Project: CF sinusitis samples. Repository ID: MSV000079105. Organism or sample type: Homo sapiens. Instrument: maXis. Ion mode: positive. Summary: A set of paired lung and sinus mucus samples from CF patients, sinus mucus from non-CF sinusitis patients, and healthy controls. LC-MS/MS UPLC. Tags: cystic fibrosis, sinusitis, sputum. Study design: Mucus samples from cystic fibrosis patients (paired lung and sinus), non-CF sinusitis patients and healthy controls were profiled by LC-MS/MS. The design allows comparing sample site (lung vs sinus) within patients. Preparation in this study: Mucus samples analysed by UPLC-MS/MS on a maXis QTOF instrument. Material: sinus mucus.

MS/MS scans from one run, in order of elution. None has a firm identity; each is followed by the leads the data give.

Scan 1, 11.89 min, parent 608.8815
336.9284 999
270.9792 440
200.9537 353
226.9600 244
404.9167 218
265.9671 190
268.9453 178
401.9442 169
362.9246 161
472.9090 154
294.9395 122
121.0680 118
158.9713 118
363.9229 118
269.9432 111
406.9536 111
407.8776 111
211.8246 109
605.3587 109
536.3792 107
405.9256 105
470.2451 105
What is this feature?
Likely inorganic or metal-containing ion.

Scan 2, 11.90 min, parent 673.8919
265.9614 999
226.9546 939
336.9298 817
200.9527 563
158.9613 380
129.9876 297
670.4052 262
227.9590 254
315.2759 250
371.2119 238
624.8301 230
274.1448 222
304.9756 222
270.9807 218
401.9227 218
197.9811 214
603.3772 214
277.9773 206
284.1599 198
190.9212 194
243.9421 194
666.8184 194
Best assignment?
Likely inorganic or metal-containing ion.

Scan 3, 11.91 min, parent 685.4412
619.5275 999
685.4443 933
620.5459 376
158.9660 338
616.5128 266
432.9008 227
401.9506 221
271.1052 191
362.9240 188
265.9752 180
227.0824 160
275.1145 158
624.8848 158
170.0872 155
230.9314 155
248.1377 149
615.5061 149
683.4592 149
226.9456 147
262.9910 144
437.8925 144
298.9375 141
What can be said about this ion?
No confident match or formula.

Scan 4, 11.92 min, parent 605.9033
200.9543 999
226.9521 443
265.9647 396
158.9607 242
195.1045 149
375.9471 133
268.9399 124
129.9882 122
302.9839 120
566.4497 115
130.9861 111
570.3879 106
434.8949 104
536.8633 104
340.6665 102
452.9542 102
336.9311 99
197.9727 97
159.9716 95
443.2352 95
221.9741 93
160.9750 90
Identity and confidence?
Likely inorganic or metal-containing ion.

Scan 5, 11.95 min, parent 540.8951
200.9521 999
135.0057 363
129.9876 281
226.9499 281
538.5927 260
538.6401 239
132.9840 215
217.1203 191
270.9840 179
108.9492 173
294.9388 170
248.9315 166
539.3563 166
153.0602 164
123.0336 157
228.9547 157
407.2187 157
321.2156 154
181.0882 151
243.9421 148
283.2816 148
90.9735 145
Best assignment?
Likely inorganic or metal-containing ion.

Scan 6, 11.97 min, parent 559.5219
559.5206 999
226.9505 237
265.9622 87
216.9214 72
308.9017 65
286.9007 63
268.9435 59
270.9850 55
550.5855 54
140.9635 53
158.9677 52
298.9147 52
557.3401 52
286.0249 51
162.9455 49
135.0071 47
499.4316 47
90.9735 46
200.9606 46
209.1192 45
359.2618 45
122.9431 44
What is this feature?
Likely inorganic or metal-containing ion.

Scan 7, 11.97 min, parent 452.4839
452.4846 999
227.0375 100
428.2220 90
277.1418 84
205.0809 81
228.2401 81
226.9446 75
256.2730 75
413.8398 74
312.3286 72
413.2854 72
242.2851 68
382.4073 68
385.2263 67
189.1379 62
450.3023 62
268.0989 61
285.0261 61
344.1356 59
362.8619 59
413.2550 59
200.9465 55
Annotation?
Tentative composition C30H62NO+. This scan alone may not settle the call.

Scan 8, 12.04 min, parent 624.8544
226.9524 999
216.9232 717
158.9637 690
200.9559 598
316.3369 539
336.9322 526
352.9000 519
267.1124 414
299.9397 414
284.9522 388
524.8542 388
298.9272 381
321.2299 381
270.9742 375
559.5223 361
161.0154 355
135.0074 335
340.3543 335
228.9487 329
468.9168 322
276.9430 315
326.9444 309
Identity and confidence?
Likely inorganic or metal-containing ion.

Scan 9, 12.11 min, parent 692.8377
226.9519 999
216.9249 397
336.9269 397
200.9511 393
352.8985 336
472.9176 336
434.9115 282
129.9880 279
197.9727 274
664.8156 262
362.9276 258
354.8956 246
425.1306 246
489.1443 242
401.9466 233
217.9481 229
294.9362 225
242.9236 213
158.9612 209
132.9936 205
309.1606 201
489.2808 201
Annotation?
Likely inorganic or metal-containing ion.

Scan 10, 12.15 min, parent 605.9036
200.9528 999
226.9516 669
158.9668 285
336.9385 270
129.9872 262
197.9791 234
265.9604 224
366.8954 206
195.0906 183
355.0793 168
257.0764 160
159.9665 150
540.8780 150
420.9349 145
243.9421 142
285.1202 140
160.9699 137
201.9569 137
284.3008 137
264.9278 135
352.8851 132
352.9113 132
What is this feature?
Likely inorganic or metal-containing ion.

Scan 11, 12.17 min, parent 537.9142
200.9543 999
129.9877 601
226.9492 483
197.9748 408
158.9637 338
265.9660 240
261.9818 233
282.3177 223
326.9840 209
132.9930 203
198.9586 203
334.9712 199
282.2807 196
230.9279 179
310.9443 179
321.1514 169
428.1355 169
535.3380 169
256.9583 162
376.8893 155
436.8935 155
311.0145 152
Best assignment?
Likely inorganic or metal-containing ion.

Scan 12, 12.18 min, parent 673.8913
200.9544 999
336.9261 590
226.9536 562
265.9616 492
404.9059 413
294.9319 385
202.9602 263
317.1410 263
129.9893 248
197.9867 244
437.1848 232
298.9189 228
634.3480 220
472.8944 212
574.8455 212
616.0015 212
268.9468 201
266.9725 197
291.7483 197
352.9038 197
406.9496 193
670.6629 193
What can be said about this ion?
Likely inorganic or metal-containing ion.

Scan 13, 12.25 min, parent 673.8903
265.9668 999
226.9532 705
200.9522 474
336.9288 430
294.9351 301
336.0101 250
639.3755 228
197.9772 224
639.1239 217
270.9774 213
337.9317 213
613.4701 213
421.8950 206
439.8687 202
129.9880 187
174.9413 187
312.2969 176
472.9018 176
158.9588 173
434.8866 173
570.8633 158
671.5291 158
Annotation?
Likely inorganic or metal-containing ion.

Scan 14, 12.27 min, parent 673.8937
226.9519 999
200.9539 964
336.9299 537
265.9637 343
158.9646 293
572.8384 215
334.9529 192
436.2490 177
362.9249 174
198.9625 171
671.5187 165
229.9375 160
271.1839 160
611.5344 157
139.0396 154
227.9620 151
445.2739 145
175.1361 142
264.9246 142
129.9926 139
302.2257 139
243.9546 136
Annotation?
Likely inorganic or metal-containing ion.

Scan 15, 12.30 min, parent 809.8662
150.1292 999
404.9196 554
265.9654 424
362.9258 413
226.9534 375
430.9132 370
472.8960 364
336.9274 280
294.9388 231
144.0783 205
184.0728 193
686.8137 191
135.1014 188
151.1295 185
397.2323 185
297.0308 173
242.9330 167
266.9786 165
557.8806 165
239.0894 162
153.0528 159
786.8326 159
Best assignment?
No annotation.

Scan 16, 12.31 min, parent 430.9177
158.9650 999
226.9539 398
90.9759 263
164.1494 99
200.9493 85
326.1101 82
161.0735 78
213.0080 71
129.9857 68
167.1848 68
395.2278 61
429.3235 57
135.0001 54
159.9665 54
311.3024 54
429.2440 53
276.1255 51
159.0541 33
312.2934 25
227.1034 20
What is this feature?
Likely inorganic or metal-containing ion.

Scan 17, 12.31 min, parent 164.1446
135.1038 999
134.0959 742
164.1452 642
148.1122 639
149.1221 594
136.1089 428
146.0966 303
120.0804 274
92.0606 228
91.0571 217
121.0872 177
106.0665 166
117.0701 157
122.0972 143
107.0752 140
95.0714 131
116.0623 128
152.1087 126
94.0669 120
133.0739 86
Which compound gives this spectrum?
The ion is C11H18N+. This scan alone may not settle the call.

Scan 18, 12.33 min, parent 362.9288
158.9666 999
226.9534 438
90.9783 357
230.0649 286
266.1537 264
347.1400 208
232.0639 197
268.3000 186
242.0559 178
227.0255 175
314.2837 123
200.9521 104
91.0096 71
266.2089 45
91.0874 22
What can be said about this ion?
Likely inorganic or metal-containing ion.

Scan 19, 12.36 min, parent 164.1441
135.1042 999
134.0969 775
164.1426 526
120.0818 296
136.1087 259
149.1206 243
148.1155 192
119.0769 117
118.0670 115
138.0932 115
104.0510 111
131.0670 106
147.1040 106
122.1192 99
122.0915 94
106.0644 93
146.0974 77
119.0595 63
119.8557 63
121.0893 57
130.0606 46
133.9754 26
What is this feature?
Candidate ion formulas, none certain: C11H18N+ (score 0.40, explains 39%).

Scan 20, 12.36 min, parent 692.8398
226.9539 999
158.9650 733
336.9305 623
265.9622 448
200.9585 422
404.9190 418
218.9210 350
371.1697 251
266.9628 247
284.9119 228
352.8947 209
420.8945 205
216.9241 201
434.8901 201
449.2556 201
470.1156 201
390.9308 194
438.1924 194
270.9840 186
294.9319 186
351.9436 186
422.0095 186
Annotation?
Likely inorganic or metal-containing ion.

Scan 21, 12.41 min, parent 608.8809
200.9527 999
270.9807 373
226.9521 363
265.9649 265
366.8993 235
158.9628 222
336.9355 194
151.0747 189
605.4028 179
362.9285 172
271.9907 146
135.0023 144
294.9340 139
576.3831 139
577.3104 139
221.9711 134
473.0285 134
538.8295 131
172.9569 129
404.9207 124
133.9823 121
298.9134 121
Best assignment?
Likely inorganic or metal-containing ion.

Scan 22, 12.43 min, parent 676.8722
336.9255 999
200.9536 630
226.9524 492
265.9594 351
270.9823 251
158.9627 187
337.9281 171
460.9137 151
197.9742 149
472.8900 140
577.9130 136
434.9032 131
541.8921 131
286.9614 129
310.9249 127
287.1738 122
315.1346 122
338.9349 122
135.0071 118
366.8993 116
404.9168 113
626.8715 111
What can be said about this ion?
Likely inorganic or metal-containing ion.
